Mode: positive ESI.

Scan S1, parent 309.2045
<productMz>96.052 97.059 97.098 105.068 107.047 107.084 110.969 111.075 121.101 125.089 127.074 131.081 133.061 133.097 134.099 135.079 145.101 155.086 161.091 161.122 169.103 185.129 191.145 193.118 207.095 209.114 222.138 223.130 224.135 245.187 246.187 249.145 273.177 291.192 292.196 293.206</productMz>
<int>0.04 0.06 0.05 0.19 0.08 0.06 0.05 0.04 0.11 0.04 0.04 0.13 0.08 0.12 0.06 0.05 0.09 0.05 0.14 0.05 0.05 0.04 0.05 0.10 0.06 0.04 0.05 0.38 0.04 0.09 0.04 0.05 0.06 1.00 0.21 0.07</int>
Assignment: Best ion formula, uncertain: C18H29O4+. A better scan would help confirm this. Some main peaks are unassigned, so the spectrum may be mixed. Retention 5.6 min.

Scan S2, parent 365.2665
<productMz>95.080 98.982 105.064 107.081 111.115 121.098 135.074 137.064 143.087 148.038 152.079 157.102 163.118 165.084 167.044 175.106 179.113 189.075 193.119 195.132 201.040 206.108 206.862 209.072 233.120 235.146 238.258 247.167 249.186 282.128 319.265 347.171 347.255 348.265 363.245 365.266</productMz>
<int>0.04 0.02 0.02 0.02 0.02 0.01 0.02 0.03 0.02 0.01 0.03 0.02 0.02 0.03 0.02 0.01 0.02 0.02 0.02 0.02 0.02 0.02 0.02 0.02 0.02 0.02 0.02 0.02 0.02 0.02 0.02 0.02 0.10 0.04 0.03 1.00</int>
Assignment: Best ion formula, uncertain: C22H37O4+. A better scan would help confirm this. Retention 6.2 min.

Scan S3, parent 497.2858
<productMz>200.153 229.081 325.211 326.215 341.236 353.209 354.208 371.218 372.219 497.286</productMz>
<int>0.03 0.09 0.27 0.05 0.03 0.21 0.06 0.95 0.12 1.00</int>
<assignment>"" "" "" "" "" "" "" "C21H32NaO4+ loss of C7H10O2" "" ""</assignment>
Assignment: Best ion formula, uncertain: C28H42NaO6+. A better scan would help confirm this. Retention 6.4 min.
Structure candidates for C28H42O6 [M+Na]+, most likely first: Ambruticin, CCC1OC(C(C)=CC(C)C=CC2C(C)C2C=CC2OC(CC(=O)O)CC(O)C2O)CC=C1C (0.24) | other (0.76)

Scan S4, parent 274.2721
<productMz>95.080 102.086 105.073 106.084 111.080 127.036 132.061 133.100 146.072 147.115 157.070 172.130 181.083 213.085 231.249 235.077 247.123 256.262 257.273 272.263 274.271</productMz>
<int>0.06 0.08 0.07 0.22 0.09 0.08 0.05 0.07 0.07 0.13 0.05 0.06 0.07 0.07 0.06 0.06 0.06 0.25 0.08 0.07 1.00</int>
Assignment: Neutral losses: H2O to 256.262. Retention 5.0 min.

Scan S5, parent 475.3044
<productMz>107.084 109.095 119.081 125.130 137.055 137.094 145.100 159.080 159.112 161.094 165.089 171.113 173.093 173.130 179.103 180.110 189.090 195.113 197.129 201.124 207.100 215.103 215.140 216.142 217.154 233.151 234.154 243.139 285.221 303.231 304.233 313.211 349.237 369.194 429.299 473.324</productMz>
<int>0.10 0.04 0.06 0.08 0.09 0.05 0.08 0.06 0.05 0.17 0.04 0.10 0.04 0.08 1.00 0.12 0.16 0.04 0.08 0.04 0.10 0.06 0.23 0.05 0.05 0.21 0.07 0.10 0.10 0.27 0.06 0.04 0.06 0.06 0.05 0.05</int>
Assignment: The ion is C28H43O6+. A better scan would help confirm this. Some main peaks are unassigned, so the spectrum may be mixed. Retention 6.3 min.

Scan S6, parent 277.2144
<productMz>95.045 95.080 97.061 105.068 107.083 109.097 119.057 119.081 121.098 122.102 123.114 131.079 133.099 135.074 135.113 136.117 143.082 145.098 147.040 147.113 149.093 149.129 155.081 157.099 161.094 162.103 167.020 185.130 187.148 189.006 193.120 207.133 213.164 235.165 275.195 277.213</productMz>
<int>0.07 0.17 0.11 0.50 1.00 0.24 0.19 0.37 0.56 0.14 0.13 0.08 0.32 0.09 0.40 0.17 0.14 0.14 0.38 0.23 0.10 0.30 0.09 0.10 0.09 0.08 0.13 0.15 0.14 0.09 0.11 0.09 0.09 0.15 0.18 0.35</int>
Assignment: Best ion formula, uncertain: C18H29O2+. A better scan would help confirm this. Some main peaks are unassigned, so the spectrum may be mixed. Retention 5.8 min.

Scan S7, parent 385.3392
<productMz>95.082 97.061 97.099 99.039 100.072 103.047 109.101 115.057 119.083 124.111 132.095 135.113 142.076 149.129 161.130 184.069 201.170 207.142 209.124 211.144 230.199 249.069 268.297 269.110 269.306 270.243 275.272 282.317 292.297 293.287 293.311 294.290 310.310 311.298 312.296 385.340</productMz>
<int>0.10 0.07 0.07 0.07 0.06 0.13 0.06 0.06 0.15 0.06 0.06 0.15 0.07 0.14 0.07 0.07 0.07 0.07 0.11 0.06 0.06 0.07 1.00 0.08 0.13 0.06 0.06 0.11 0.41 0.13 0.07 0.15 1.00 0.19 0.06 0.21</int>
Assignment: Low-mass fragments fit 135.113 C5H15N2O2+, 109.101 C8H13+. Retention 6.5 min.

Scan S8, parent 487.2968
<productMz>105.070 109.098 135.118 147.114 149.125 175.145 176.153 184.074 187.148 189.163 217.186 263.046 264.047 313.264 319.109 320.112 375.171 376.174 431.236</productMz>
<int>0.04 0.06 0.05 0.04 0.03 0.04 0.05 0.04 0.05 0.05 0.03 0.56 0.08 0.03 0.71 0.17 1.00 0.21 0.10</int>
<assignment>"C8H9+" "" "" "" "" "" "" "" "C14H19+" "C14H21+" "" "C13H12O4P+" "" "" "C17H20O4P+ loss of C12H24" "" "C21H28O4P+ loss of C8H16" "" "C25H36O4P+ loss of C4H8"</assignment>
Assignment: Tentatively CC(C)(C)c1cc2c(c(C(C)(C)C)c1)OP(=O)(O)Oc1c(cc(C(C)(C)C)cc1C(C)(C)C)C2 (C29H43O4P, [M+H]+). Class: Organic phosphoric acids and derivatives. Retention 6.8 min.
Structure candidates for C29H43O4P [M+H]+, most likely first: CC(C)(C)c1cc2c(c(C(C)(C)C)c1)OP(=O)(O)Oc1c(cc(C(C)(C)C)cc1C(C)(C)C)C2 (0.50) | CC(C)(C)c1ccc2c(C(C)(C)C)c1Cc1c(C(C)(C)C)ccc(c1C(C)(C)C)OP(=O)(O)O2 (0.04) | COP1(=O)Oc2c(cc(C(C)(C)C)cc2C(C)(C)C)-c2cc(C(C)(C)C)cc(C(C)(C)C)c2O1 (0.04) | CC(C)(C)c1cc2c(c(C(C)(C)C)c1)Cc1c(cc(C(C)(C)C)cc1C(C)(C)C)OP(=O)(O)O2 (0.04) | other (0.38)

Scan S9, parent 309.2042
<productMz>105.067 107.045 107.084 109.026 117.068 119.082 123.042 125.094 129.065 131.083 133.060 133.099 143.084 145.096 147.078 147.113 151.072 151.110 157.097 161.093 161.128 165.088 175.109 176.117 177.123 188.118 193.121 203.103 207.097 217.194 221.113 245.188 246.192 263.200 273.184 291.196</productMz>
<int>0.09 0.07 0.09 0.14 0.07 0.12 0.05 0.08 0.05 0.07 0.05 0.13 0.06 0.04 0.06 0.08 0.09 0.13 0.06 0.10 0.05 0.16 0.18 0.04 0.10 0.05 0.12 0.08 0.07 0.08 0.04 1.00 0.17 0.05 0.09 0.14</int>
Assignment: Best ion formula, uncertain: C18H29O4+. A better scan would help confirm this. Retention 5.5 min.

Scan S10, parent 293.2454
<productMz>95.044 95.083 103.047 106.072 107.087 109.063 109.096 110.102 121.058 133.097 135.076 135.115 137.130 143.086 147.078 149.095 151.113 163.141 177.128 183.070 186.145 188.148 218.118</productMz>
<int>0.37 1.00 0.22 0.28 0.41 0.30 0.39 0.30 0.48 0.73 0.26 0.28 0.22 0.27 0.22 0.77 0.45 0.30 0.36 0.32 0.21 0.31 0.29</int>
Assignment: The ion is C19H33O2+. A better scan would help confirm this. Retention 6.9 min.

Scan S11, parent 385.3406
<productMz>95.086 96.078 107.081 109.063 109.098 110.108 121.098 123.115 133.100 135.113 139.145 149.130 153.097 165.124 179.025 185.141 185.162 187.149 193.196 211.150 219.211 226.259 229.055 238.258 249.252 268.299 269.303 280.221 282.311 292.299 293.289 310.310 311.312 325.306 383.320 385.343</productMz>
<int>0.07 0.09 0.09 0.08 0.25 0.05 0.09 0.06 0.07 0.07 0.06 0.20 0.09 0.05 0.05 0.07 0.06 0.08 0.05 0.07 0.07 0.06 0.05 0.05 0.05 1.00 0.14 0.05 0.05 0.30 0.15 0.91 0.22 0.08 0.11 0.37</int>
<assignment>"C7H11+" "" "C3H11N2O2+" "" "" "" "C4H13N2O2+" "" "" "C5H15N2O2+" "" "" "" "C6H17N2O3+" "" "" "" "" "" "" "" "" "" "" "" "C18H38N+ loss of C4H7NO3" "" "" "" "C20H38N+ loss of C2H7NO3" "" "C20H40NO+ loss of C2H5NO2" "" "" "" "C22H45N2O3+ (precursor)"</assignment>
Assignment: Best ion formula, uncertain: C22H45N2O3+. A better scan would help confirm this. Retention 6.6 min.

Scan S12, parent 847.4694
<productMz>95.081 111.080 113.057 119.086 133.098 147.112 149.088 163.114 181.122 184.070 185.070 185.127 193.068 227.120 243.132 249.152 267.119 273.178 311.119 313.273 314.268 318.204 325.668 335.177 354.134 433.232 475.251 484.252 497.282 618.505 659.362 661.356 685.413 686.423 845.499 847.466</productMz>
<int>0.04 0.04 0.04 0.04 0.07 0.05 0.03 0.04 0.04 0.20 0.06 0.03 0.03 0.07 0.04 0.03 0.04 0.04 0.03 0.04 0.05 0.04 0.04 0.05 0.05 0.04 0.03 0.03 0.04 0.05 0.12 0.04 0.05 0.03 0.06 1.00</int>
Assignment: Low-mass fragments fit 147.112 C6H15N2O2+, 119.086 C9H11+. Retention 6.4 min.

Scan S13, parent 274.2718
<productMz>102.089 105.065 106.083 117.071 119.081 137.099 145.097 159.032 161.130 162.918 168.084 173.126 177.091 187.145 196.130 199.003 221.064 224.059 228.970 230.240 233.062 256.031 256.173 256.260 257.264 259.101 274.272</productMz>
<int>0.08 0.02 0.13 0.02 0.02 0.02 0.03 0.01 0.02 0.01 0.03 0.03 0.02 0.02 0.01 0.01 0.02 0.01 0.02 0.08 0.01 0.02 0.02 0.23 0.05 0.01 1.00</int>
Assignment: Neutral losses: H2O to 256.260. Retention 4.9 min.

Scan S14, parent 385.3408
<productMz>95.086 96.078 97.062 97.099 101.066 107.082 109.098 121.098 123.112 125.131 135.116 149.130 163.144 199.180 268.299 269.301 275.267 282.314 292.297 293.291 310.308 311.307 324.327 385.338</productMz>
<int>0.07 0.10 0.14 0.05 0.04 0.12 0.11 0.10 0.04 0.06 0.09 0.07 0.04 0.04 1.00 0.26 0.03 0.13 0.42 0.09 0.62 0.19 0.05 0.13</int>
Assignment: Best ion formula, uncertain: C22H45N2O3+. A better scan would help confirm this. Retention 6.6 min.

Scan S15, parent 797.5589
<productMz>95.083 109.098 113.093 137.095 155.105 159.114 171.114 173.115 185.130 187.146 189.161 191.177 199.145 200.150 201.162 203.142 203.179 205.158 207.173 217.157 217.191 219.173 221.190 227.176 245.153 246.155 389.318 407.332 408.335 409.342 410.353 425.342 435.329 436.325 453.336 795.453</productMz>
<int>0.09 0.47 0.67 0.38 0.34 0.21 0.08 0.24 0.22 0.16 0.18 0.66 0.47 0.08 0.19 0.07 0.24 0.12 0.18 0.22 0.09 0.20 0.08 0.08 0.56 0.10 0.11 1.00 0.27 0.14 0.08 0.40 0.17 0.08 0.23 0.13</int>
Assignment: Unassigned. Retention 5.6 min.

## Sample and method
Organism: Atta texana
Instrument: maXis
Setting: fungus garden layer A
Extract: dichloromethane-methanol (2:1)
Material: fungus garden
Method: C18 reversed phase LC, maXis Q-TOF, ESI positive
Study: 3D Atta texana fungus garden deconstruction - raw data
Keywords: Atta texana, Fungus-growing Atta texana
